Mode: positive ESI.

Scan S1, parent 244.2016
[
203.9841,4
198.1311,4
189.0033,14
187.1790,4
183.1746,4
182.1171,3
173.0810,4
171.1130,19 C8H15N2O2+ (loss of C4H11N)
158.0810,6
157.0989,3
143.1178,100 C7H15N2O+ (loss of C5H11NO)
140.0707,5
129.1019,7 C6H13N2O+ (loss of C6H13NO)
121.0647,4 C8H9O+ (loss of C4H17N3O)
116.0705,3
113.0592,6 C6H9O2+ (loss of C6H17N3)
93.0699,3
88.1120,7 C5H14N+ (loss of C7H12N2O2)
87.1000,3
86.0964,67 C5H12N+ (loss of C7H14N2O2)
86.0602,3
84.0442,4
]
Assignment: Likely formula C12H25N3O2 ([M+H]+, ion C12H26N3O2+). RT 2.2 min.

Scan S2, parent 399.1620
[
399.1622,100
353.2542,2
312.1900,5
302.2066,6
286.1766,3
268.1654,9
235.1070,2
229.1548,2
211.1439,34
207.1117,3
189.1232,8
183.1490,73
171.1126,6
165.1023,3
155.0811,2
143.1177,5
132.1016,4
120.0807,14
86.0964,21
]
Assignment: Small ions: 171.1126 C8H15N2O2+, 143.1177 C7H15N2O+, 132.1016 C6H14NO2+, 120.0807 C8H10N+, 86.0964 C5H12N+. Often a marker: 120.0807 (phenylalanine immonium), 86.0964 (leucine or isoleucine immonium); isomers are possible. Candidate ion formulas, none certain: C15H23N6O7+, score 0.35. RT 2.2 min.

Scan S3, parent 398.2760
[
381.2520,3
363.0955,2
324.2298,9
313.1868,17 C14H25N4O4+ (loss of C5H11N)
295.1617,3
285.1920,13 C13H25N4O3+ (loss of C6H11NO)
285.1190,3
268.1644,6 C13H22N3O3+ (loss of C6H14N2O)
256.1655,11 C12H22N3O3+ (loss of C7H14N2O)
242.1862,14 C12H24N3O2+ (loss of C7H12N2O2)
238.1549,6 C12H20N3O2+ (loss of C7H16N2O2)
235.1071,8
225.1595,44 C12H21N2O2+ (loss of C7H15N3O2)
223.0453,13
214.1191,13 C9H16N3O3+ (loss of C10H20N2O)
211.1445,14 C11H19N2O2+ (loss of C8H17N3O2)
199.0088,2
197.1647,100 C11H21N2O+
183.1491,3
174.9723,16
174.1234,10 C7H16N3O2+
171.1496,2
169.0976,3
157.0971,58 C7H13N2O2+
155.0818,3
143.1178,15 C7H15N2O+
136.0758,2
133.0860,2
129.1021,66 C6H13N2O+
120.0808,12 C8H10N+
113.0598,4
98.0964,7 C6H12N+
89.0599,2
86.0965,25 C5H12N+
86.0602,4
84.0809,2
]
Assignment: Likely formula C19H35N5O4 ([M+H]+, ion C19H36N5O4+). RT 2.5 min.

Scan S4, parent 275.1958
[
257.1381,14
213.1594,61 C11H21N2O2+ (loss of C2H6O2)
213.1120,73
195.1013,37
185.1170,34 C10H17O3+ (loss of C3H10N2O)
171.1012,2
170.1538,5 C10H20NO+ (loss of C3H7NO3)
167.1065,24 C10H15O2+ (loss of C3H12N2O2)
151.0753,13 C9H11O2+ (loss of C4H16N2O2)
141.0908,33 C8H13O2+ (loss of C5H14N2O2)
133.0647,11 C9H9O+ (loss of C4H18N2O3)
127.0751,3
125.1323,5 C9H17+ (loss of C4H10N2O4)
123.0803,100 C8H11O+ (loss of C5H16N2O3)
114.0912,2
113.0595,5 C6H9O2+ (loss of C7H18N2O2)
107.0854,6 C8H11+ (loss of C5H16N2O4)
105.0698,10 C8H9+ (loss of C5H18N2O4)
95.0854,38 C7H11+ (loss of C6H16N2O4)
83.0856,4 C6H11+ (loss of C7H16N2O4)
]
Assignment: Likely formula C13H26N2O4 ([M+H]+, ion C13H27N2O4+). This scan alone may not settle the call. RT 2.6 min.

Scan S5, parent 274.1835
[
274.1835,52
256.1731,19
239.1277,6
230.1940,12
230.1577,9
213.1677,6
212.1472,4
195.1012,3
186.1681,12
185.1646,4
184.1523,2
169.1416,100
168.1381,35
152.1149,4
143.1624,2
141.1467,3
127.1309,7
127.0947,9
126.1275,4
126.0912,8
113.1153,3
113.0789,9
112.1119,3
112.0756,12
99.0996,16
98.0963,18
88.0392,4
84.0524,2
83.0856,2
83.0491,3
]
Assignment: Ion formula probably C13H25N2O4+. What was isolated is the M+1 isotope of that ion. RT 2.7 min.

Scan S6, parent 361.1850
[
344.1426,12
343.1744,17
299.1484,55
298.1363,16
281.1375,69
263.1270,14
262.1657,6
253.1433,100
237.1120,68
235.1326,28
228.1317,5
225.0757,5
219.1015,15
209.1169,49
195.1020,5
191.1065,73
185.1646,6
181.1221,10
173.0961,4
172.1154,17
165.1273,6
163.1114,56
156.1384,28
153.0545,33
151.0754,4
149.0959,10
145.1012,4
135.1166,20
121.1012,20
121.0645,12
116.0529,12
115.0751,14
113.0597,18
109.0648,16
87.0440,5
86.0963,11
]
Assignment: Precursor loses H2O to 343.1744. Small ions: 165.1273 C11H17O+, 163.1114 C11H15O+, 156.1384 C9H18NO+, 153.0545 C8H9O3+, 149.0959 C10H13O+, 135.1166 C10H15+, 121.1012 C9H13+, 121.0645 C8H9O+, 115.0751 C6H11O2+, 113.0597 C6H9O2+, 109.0648 C7H9O+, 86.0963 C5H12N+. RT 2.9 min.

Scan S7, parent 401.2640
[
401.2645,100 precursor
321.2173,2 C18H29N2O3+ (loss of C2H8O3)
293.2220,1
247.2014,27 C12H27N2O3+ (loss of C8H10O3)
229.1909,17 C12H25N2O2+ (loss of C8H12O4)
212.1644,20 C12H22NO2+ (loss of C8H15NO4)
203.1752,2
199.0962,50 C10H15O4+
185.1647,43 C10H21N2O+
171.1012,3 C9H15O3+
168.1382,5 C10H18NO+
159.1857,4 C9H23N2+
155.0702,2
154.0863,2
153.0906,2
142.1590,11 C9H20N+
137.0597,2
127.0752,24 C7H11O2+
118.0499,1
113.0596,11 C6H9O2+
109.0647,7 C7H9O+
88.0393,4 C3H6NO2+
81.0699,4 C6H9+
]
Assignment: Likely formula C20H36N2O6 ([M+H]+, ion C20H37N2O6+). RT 2.9 min.

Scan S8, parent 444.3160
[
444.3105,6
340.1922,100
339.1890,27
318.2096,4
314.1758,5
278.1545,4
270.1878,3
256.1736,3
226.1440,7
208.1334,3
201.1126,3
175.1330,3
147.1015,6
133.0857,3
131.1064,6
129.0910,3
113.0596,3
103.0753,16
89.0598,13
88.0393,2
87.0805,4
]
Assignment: Small ions: 147.1015 C7H15O3+, 131.1064 C7H15O2+, 103.0753 C5H11O2+, 89.0598 C4H9O2+. RT 3.1 min.

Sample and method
Sample origin: Homo sapiens
Mass spectrometer: Q Exactive
Material: tooth powder
Clinical group: no disease reported
Method: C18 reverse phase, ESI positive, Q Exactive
Extract: methanol-water (1:1)
Data set: phase2 1000 teeth
